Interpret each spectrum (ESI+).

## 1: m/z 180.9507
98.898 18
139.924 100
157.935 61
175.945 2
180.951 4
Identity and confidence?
Likely inorganic or metal-containing ion. (p = 0.80).

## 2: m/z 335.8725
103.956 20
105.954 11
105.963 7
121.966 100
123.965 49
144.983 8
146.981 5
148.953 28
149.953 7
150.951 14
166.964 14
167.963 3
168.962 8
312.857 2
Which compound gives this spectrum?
Likely inorganic or metal-containing ion. (p = 0.80).

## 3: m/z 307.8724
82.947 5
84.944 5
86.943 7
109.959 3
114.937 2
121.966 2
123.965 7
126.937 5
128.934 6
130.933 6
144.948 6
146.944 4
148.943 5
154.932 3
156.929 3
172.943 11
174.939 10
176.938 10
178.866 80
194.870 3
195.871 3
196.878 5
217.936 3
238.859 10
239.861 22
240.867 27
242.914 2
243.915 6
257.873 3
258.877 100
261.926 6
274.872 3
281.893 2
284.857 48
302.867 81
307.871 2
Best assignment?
Likely inorganic or metal-containing ion. (p = 0.80).

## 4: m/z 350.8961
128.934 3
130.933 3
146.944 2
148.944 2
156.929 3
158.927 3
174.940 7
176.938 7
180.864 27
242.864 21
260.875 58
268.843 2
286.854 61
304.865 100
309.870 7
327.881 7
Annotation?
Likely inorganic or metal-containing ion. (p = 0.80).

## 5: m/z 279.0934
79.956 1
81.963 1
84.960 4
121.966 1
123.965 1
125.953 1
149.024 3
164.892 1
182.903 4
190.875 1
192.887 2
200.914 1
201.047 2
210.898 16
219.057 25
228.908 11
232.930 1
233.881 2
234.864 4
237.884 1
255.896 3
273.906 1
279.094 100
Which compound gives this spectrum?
The ion is C18H16OP+. This scan alone may not settle the call.

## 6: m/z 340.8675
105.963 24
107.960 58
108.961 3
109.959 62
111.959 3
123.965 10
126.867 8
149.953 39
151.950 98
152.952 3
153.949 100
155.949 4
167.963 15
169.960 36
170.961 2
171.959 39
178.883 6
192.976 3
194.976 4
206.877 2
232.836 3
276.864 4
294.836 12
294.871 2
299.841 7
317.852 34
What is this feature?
Likely inorganic or metal-containing ion. (p = 0.80).

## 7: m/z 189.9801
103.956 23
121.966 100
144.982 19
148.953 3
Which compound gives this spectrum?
Likely inorganic or metal-containing ion. (p = 0.80).

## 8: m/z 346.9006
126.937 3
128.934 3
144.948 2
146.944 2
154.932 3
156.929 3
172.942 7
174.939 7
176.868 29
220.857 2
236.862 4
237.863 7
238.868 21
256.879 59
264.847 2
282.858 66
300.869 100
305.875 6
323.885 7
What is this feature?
Likely inorganic or metal-containing ion. (p = 0.80).

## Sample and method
MS platform: Q Exactive
Preparation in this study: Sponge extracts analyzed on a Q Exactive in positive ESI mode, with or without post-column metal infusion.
Material: sponge extract
Method: positive mode, Fe/Cu/Zn infusion
Dataset: 06102022 QE pos-mode
Tags: sponge, metal, halogen
